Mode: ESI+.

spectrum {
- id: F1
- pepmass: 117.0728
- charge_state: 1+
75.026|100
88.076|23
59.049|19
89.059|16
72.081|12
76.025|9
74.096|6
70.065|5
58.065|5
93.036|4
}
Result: Neutral losses: C3H6 to 75.026. RT = 653 s

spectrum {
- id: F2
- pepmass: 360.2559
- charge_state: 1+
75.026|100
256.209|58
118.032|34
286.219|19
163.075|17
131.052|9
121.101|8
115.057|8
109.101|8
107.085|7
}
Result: Tentative formulas, best first: C19H38NO3S+ (score 0.87, explains 97%). The first would be C19H37NO3S as [M+H]+. Assuming C19H38NO3S+: fragments: 286.219 C16H32NOS+, 256.209 C15H30NS+, 163.075 C10H11O2+, 131.052 C6H11OS+, 121.101 C9H13+, 118.032 C4H8NOS+, 115.057 C6H11S+, 109.101 C8H13+, 107.085 C8H11+, 75.026 C3H7S+. RT = 654 s

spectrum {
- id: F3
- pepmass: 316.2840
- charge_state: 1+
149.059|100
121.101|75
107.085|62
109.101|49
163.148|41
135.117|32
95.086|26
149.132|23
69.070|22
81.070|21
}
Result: Best ion formula, uncertain: C18H38NO3+. This ion alone may not settle the call. Confidence 0.65. RT = 654 s.
Assigned peaks: 163.148 C12H19+ | 149.132 C11H17+ | 135.117 C10H15+ | 121.101 C9H13+ | 109.101 C8H13+ | 107.085 C8H11+ | 95.086 C7H11+ | 81.070 C6H9+ | 69.070 C5H9+

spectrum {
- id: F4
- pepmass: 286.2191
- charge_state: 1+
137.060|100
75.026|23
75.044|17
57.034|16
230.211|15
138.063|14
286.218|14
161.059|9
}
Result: Small ions: 75.044 C3H7O2+, 57.034 C3H5O+. RT = 654 s

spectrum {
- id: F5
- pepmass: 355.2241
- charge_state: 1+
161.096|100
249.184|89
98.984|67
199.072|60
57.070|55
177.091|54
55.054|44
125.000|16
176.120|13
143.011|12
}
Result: Ion C16H36O6P+, likely [M+H]+ of C16H35O6P; structure open. Confidence 0.89. RT = 656 s.
Chance of each structure for C16H35O6P [M+H]+: 0.16 CCCCOCCOP(=O)(OCCCC)OCCOCCCC (in silico) | 0.84 something else
Assigned peaks: 249.184 C16H25O2+ | 199.072 C6H16O5P+ | 177.091 C11H13O2+ | 176.120 C12H16O+• | 161.096 C11H13O+ | 143.011 C2H8O5P+ | 125.000 C2H6O4P+ | 98.984 H4O4P+ | 57.070 C4H9+ | 55.054 C4H7+

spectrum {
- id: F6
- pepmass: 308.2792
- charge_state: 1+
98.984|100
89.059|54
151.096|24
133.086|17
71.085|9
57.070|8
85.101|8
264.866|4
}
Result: Ion C16H38NO4+, likely [M+NH4]+ of C16H34O4; structure open. Some main peaks are unassigned, so the spectrum may be mixed. RT = 656 s

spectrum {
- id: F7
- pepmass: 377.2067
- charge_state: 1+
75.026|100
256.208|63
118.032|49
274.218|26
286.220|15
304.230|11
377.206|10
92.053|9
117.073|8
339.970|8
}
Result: Best ion formula, uncertain: C16H35NaO6P+. This ion alone may not settle the call. Some main peaks are unassigned, so the spectrum may be mixed. RT = 656 s

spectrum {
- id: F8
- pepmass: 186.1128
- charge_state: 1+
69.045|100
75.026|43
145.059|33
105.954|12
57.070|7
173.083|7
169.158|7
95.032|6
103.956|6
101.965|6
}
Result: Small ions: 57.070 C4H9+. RT = 659 s

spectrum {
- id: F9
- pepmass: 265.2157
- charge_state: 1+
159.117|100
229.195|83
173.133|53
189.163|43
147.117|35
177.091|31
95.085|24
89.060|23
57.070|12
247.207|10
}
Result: Ion C17H29O2+, likely [M+H]+ of C17H28O2; structure open. Confidence 0.88. RT = 659 s.
Assigned peaks: 229.195 C17H25+ | 189.163 C14H21+ | 147.117 C11H15+ | 95.085 C7H11+ | 57.070 C4H9+

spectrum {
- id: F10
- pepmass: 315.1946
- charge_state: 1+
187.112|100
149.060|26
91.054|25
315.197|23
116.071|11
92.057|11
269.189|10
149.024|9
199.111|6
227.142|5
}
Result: Tentatively CC(C)c1ccc2c(c1)C(=O)CC1C(C)(C(=O)O)CCCC21C or a related isomer (C20H26O3, [M+H]+). Likely class: Prenol lipids. Confidence 0.58. RT = 660 s.
Chance of each structure for C20H26O3 [M+H]+: 0.36 CC(C)c1ccc2c(c1)C(=O)CC1C(C)(C(=O)O)CCCC21C | 0.12 CC(C)c1ccc2c(c1)C(=O)CC1C(C)(OC=O)CCCC21C | 0.06 C=CCOc1ccc2c(c1)C1(C)CCCC(C)(C(=O)O)C1CC2 | 0.46 something else
Assigned peaks: 315.197 precursor | 269.189 C19H25O+ | 227.142 C16H19O+ | 199.111 C14H15O+ | 187.112 C13H15O+ | 149.060 C9H9O2+ | 149.024 C8H5O3+ | 91.054 C7H7+

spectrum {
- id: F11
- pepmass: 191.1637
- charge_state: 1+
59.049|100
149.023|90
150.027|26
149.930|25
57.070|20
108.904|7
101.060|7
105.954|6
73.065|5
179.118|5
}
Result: Ion C10H23O3+, likely [M+H]+ of C10H22O3; structure open. Some main peaks are unassigned, so the spectrum may be mixed. RT = 660 s

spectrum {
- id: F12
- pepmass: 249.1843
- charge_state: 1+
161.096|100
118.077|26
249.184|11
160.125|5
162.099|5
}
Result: Ion C16H25O2+, likely [M+H]+ of C16H24O2; structure open. Confidence 0.76. RT = 661 s.
Assigned peaks: 249.184 precursor | 161.096 C11H13O+ | 118.077 C9H10+•

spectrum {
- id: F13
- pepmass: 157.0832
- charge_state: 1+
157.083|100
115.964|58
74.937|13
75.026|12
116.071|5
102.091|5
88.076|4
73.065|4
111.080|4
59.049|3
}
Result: Ion formula C6H14NaO3+; adduct and structure open. This ion alone may not settle the call. RT = 662 s

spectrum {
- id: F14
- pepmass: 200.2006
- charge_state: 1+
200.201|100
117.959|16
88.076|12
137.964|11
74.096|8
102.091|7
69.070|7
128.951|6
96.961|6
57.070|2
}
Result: Ion C12H26NO+, likely [M+H]+ of C12H25NO; structure open. Confidence 0.74. RT = 663 s.
Chance of each structure for C12H25NO [M+H]+: 0.10 N,N-diethyloctanamide, CCCCCCCC(=O)N(CC)CC | 0.05 Dodecanamide, CCCCCCCCCCCC(N)=O | 0.85 something else
Assigned peaks: 200.201 precursor | 102.091 C5H12NO+ | 88.076 C4H10NO+ | 74.096 C4H12N+ | 69.070 C5H9+ | 57.070 C4H9+

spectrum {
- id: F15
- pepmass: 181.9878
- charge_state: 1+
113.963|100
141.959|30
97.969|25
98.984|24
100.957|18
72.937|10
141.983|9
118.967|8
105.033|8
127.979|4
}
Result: Likely inorganic or metal-containing ion. Confidence 0.80. RT = 664 s

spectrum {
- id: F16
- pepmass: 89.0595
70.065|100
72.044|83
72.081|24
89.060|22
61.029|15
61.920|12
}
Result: Neutral losses: C2H4 to 61.029. Small ions: 61.029 C2H5O2+. RT = 665 s

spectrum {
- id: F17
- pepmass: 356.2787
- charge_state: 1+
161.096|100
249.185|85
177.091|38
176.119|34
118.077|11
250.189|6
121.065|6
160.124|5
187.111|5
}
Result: Tentatively 1,4-bis(2-tert-butylperoxypropan-2-yl)benzene, CC(C)(C)OOC(C)(C)c1ccc(C(C)(C)OOC(C)(C)C)cc1 (C20H34O4, [M+NH4]+). Confidence 0.56. RT = 666 s.
Chance of each structure for C20H34O4 [M+NH4]+: 0.56 1,4-bis(2-tert-butylperoxypropan-2-yl)benzene, CC(C)(C)OOC(C)(C)c1ccc(C(C)(C)OOC(C)(C)C)cc1 | 0.44 something else
Assigned peaks: 187.111 C13H15O+ | 177.091 C11H13O2+ | 176.119 C12H16O+• | 161.096 C11H13O+ | 121.065 C8H9O+ | 118.077 C9H10+•

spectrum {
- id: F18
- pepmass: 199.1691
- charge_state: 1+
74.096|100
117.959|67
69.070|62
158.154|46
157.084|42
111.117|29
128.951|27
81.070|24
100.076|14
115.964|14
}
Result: Ion C12H23O2+, likely [M+H]+ of C12H22O2; structure open. Some main peaks are unassigned, so the spectrum may be mixed. RT = 668 s

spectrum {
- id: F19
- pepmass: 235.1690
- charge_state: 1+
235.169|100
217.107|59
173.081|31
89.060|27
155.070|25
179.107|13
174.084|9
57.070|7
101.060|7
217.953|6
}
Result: Ion formula C15H23O2+; adduct and structure open. This scan alone may not settle the call. RT = 668 s

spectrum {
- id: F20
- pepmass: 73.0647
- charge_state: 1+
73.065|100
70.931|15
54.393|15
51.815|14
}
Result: Ion formula C4H9O+; adduct and structure open. This scan alone may not settle the call. RT = 669 s

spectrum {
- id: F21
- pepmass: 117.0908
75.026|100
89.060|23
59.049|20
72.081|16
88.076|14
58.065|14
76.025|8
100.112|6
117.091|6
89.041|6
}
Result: Ion formula C6H13O2+; adduct and structure open. May be an in-source fragment. Some main peaks are unassigned, so the spectrum may be mixed. RT = 671 s

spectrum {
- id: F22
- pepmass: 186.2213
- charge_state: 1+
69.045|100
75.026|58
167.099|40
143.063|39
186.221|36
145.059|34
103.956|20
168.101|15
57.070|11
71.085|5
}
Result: Best ion formula, uncertain: C12H28N+. The call may need more than this one scan. Some main peaks are unassigned, so the spectrum may be mixed. RT = 672 s

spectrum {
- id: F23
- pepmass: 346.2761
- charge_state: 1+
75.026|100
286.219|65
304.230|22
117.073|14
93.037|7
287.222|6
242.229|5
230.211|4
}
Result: Neutral losses: C3H6 to 304.230. Tentative formulas, best first: C19H40NO2S+ (score 0.50, explains 84%). The first would be C19H39NO2S as [M+H]+. Assuming C19H40NO2S+: assigned ions: 304.230 C16H34NO2S+, 286.219 C16H32NOS+, 230.211 C13H28NO2+, 117.073 C6H13S+, 93.037 C3H9OS+, 75.026 C3H7S+. RT = 673 s

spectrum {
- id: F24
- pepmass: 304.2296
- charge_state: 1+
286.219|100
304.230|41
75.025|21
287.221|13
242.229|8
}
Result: Neutral losses: H2O to 286.219. Tentative formulas, best first: C16H34NO2S+ (score 0.10, explains 50%). RT = 673 s

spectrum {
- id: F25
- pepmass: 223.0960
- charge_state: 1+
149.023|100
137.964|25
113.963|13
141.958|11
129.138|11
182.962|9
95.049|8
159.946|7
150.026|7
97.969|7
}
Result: Tentatively Diethyl phthalate, CCOC(=O)c1ccccc1C(=O)OCC (C12H14O4, [M+H]+). Likely class: Benzene and substituted derivatives. Confidence 0.61. RT = 674 s.
Chance of each structure for C12H14O4 [M+H]+: 0.61 Diethyl phthalate, CCOC(=O)c1ccccc1C(=O)OCC | 0.39 something else
Assigned peaks: 149.023 C8H5O3+ | 95.049 C6H7O+

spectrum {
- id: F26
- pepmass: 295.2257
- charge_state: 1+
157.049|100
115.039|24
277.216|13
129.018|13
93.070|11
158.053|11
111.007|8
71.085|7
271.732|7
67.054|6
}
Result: Ion formula C18H31O3+; adduct and structure open. This scan alone may not settle the call. Some main peaks are unassigned, so the spectrum may be mixed. RT = 675 s

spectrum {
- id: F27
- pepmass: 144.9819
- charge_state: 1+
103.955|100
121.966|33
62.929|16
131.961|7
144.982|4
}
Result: Likely inorganic or metal-containing ion. Confidence 0.80. RT = 675 s

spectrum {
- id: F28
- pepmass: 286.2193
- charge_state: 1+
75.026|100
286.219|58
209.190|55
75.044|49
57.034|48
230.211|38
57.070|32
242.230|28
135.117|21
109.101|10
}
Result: Neutral losses: CO2 to 242.230. Small ions: 109.101 C8H13+, 75.044 C3H7O2+, 57.070 C4H9+, 57.034 C3H5O+. RT = 676 s

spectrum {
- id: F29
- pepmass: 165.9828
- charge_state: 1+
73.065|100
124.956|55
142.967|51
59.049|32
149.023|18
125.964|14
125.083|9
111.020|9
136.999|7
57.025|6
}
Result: No confident match or formula. RT = 679 s

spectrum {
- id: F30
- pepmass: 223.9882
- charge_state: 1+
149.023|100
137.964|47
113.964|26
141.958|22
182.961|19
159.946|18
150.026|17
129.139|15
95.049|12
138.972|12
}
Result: Likely inorganic or metal-containing ion. Confidence 0.80. RT = 679 s

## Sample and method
Listed for the study as a whole: Aspergillaceae sp., Meruliaceae sp.
Mass spectrometer: Q Exactive Plus
Sample: material: surface swab of wetted wood coupon (microbial growth); method: reverse phase LC-MS/MS, Q Exactive Plus; extract: ethanol swab extract
Dataset: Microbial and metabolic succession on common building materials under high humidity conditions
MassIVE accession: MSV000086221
